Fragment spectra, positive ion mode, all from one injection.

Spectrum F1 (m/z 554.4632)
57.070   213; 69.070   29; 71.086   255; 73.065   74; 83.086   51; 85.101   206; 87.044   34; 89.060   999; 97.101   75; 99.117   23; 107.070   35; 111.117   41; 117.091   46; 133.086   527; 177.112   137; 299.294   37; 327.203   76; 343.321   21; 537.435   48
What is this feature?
[M+NH4]+ of C29H60O8; a weak lead is CCCCCCCCCCCCCCCOCCOCCOCCOCCOCCOCCOCCO or something close to it. Likely class: Organooxygen compounds. RT 401 s.
Structure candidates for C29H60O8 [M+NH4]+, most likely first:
- CCCCCCCCCCCCCCCOCCOCCOCCOCCOCCOCCOCCO 0.65
- not listed 0.35
Fragment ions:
- 327.203: C14H31O8+
- 117.091: C6H13O2+
- 111.117: C8H15+
- 97.101: C7H13+
- 85.101: C6H13+
- 83.086: C6H11+
- 73.065: C4H9O+
- 71.086: C5H11+
- 57.070: C4H9+

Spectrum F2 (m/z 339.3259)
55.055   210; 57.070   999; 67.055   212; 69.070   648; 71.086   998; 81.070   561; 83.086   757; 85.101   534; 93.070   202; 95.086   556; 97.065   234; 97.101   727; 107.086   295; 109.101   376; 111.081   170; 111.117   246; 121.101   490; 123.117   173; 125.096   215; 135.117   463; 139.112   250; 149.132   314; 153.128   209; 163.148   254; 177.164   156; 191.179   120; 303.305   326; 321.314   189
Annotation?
[M+H-H2O]+ of C22H44O3; a weak lead is 8-hydroxydocosanoic acid, CCCCCCCCCCCCCCC(O)CCCCCCC(=O)O or something close to it. RT 403 s.
Fragment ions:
- 303.305: C22H39+ (2 H2O lost)
- 177.164: C13H21+
- 163.148: C12H19+
- 153.128: C10H17O+
- 149.132: C11H17+
- 139.112: C9H15O+
- 135.117: C10H15+
- 125.096: C8H13O+
- 123.117: C9H15+
- 121.101: C9H13+
- 111.117: C8H15+
- 111.081: C7H11O+
- 109.101: C8H13+
- 107.086: C8H11+
- 97.101: C7H13+
- 97.065: C6H9O+
- 95.086: C7H11+
- 93.070: C7H9+
- 85.101: C6H13+
- 83.086: C6H11+
- 81.070: C6H9+
- 71.086: C5H11+
- 69.070: C5H9+
- 67.055: C5H7+
- 57.070: C4H9+
- 55.055: C4H7+

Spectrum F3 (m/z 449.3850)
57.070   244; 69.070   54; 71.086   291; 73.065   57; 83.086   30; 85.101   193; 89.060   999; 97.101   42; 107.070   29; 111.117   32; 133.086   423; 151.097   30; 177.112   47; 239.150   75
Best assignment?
[M+H]+ of C25H52O6; a weak lead is CCCCCCCCCCCCCCCOCCOCCOCCOCCOCCO or something close to it. Likely class: Organooxygen compounds. RT 404 s.
Structure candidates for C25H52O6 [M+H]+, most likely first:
- CCCCCCCCCCCCCCCOCCOCCOCCOCCOCCO 0.63
- not listed 0.37
Fragment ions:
- 239.150: C10H23O6+
- 97.101: C7H13+
- 85.101: C6H13+
- 73.065: C4H9O+
- 71.086: C5H11+
- 69.070: C5H9+
- 57.070: C4H9+

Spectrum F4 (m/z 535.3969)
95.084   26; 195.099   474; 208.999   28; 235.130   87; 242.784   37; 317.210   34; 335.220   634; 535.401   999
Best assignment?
Ranked ion formulas (unconfirmed): C30H56NaO6+ (score 0.21, explains 79%). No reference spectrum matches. RT 406 s.

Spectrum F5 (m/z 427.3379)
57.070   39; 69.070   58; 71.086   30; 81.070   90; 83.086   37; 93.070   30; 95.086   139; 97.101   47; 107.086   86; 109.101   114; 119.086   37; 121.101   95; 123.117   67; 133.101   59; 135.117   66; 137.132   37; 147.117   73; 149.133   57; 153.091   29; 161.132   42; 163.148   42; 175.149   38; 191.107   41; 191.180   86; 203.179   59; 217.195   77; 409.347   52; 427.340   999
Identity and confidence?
Small ions: 163.148 C12H19+, 161.132 C12H17+, 149.133 C11H17+, 147.117 C11H15+, 137.132 C10H17+, 135.117 C10H15+, 133.101 C10H13+, 123.117 C9H15+, 121.101 C9H13+, 119.086 C9H11+, 109.101 C8H13+, 107.086 C8H11+, 97.101 C7H13+, 95.086 C7H11+, 93.070 C7H9+, 83.086 C6H11+, 81.070 C6H9+, 71.086 C5H11+, 69.070 C5H9+. No confident formula. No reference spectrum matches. RT 406 s.

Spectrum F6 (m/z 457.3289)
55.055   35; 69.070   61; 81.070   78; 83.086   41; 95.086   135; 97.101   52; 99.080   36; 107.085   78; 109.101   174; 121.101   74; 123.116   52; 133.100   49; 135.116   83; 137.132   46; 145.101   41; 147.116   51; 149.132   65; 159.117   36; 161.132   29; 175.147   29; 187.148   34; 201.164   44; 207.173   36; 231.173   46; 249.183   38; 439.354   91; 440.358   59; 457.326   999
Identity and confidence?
Small ions: 159.117 C12H15+, 147.116 C11H15+, 137.132 C10H17+, 109.101 C8H13+, 107.085 C8H11+, 99.080 C6H11O+, 97.101 C7H13+, 95.086 C7H11+, 83.086 C6H11+, 81.070 C6H9+, 69.070 C5H9+, 55.055 C4H7+. No confident formula. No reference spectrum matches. RT 408 s.

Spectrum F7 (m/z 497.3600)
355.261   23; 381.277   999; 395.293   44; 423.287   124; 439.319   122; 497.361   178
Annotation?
Tentative composition C30H50NaO4+. Another ion of the same compound would help confirm this. RT 409 s.
Fragment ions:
- 497.361: precursor
- 439.319: C27H44NaO3+ (C3H6O lost)
- 423.287: C26H40NaO3+ (C4H10O lost)
- 395.293: C25H40NaO2+
- 381.277: C24H38NaO2+

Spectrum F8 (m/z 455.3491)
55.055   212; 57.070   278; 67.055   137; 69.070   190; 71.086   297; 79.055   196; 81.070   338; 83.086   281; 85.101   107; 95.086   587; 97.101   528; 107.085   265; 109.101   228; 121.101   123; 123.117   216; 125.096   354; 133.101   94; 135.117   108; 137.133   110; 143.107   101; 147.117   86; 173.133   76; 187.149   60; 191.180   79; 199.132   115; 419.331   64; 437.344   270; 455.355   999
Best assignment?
Small ions: 173.133 C13H17+, 147.117 C11H15+, 143.107 C8H15O2+, 137.133 C10H17+, 135.117 C10H15+, 133.101 C10H13+, 125.096 C8H13O+, 123.117 C9H15+, 121.101 C9H13+, 109.101 C8H13+, 107.085 C8H11+, 97.101 C7H13+, 95.086 C7H11+, 85.101 C6H13+, 83.086 C6H11+, 81.070 C6H9+, 79.055 C6H7+, 71.086 C5H11+, 69.070 C5H9+, 67.055 C5H7+, 57.070 C4H9+. Ranked ion formulas (unconfirmed): C25H47N2O5+ (score 0.19, explains 90%). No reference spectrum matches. RT 411 s.

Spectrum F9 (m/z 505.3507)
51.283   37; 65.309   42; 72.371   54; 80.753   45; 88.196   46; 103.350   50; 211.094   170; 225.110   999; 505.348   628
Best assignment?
Tentative composition C28H50NaO6+. Another ion of the same compound would help confirm this. RT 412 s.
Fragment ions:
- 505.348: precursor
- 225.110: C10H18NaO4+
- 211.094: C9H16NaO4+

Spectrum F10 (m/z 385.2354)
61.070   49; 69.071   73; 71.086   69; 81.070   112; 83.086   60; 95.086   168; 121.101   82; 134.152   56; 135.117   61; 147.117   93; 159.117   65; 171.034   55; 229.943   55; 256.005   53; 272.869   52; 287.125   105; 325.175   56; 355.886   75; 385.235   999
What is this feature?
Tentative composition C22H34NaO4+. RT 412 s.
Fragment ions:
- 385.235: precursor
- 287.125: C15H20NaO4+ (C7H14 lost)
- 159.117: C12H15+
- 147.117: C11H15+
- 135.117: C10H15+
- 121.101: C9H13+
- 95.086: C7H11+
- 83.086: C6H11+
- 81.070: C6H9+
- 71.086: C5H11+
- 69.071: C5H9+

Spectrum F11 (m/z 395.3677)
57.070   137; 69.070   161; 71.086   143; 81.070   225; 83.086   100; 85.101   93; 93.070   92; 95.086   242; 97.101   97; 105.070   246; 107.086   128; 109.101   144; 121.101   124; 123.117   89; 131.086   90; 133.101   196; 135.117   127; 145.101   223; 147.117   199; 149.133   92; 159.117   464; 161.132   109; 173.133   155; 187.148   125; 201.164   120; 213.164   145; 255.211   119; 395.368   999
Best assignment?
Likely formula C29H50O2 ([M+H-2H2O]+, ion C29H47+). Likely class: Steroids and steroid derivatives. RT 417 s.
Fragment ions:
- 395.368: precursor
- 255.211: C19H27+
- 213.164: C16H21+
- 201.164: C15H21+
- 187.148: C14H19+
- 173.133: C13H17+
- 161.132: C12H17+
- 159.117: C12H15+
- 149.133: C11H17+
- 147.117: C11H15+
- 145.101: C11H13+
- 135.117: C10H15+
- 133.101: C10H13+
- 131.086: C10H11+
- 123.117: C9H15+
- 121.101: C9H13+
- 109.101: C8H13+
- 107.086: C8H11+
- 105.070: C8H9+
- 97.101: C7H13+
- 95.086: C7H11+
- 93.070: C7H9+
- 85.101: C6H13+
- 83.086: C6H11+
- 81.070: C6H9+
- 71.086: C5H11+
- 69.070: C5H9+
- 57.070: C4H9+

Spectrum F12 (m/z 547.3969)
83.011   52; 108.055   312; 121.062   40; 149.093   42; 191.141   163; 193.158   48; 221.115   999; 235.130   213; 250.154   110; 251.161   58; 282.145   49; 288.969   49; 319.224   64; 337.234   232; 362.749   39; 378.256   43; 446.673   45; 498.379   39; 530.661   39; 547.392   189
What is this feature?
Tentative composition C31H56NaO6+. Another ion of the same compound would help confirm this. RT 417 s.
Fragment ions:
- 547.392: precursor
- 319.224: C18H32NaO3+
- 235.130: C12H20NaO3+
- 221.115: C11H18NaO3+
- 191.141: C11H20NaO+
- 149.093: C8H14NaO+
- 83.011: C2H4NaO2+

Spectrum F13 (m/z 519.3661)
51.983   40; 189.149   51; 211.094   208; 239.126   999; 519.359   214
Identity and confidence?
Tentative composition C29H52NaO6+. Likely class: Fatty Acyls. RT 420 s.
Fragment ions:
- 239.126: C11H20NaO4+
- 211.094: C9H16NaO4+
- 189.149: C10H21O3+

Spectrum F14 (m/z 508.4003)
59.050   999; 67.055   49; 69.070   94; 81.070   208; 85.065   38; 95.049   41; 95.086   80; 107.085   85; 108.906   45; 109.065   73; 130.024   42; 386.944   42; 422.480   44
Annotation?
Tentative composition C30H54NO5+. Another ion of the same compound would help confirm this. RT 421 s.
Fragment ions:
- 109.065: C7H9O+
- 107.085: C8H11+
- 95.086: C7H11+
- 95.049: C6H7O+
- 81.070: C6H9+
- 69.070: C5H9+
- 67.055: C5H7+
- 59.050: C3H7O+

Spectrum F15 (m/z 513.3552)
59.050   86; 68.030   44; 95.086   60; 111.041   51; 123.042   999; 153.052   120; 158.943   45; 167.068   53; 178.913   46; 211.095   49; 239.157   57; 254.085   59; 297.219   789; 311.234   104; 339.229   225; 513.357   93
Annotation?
Tentative composition C30H50NaO5+. RT 422 s.
Fragment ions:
- 513.357: precursor
- 339.229: C21H32NaO2+
- 311.234: C20H32NaO+
- 297.219: C19H30NaO+
- 211.095: C9H16NaO4+
- 167.068: C7H12NaO3+
- 153.052: C6H10NaO3+
- 123.042: C5H8NaO2+
- 111.041: C4H8NaO2+
- 95.086: C7H11+
- 59.050: C3H7O+

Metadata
Organism or sample type: Homo sapiens
MS platform: Q Exactive
Sample metadata: time: day 34; extract: ethanol-water (1:1); treatment: bacteriophage therapy with antibiotics; material: skin swab; method: C18 reverse phase, positive ESI, Q Exactive; clinical group: Staphylococcus aureus device infection
Study: Bacteriophage
Keywords: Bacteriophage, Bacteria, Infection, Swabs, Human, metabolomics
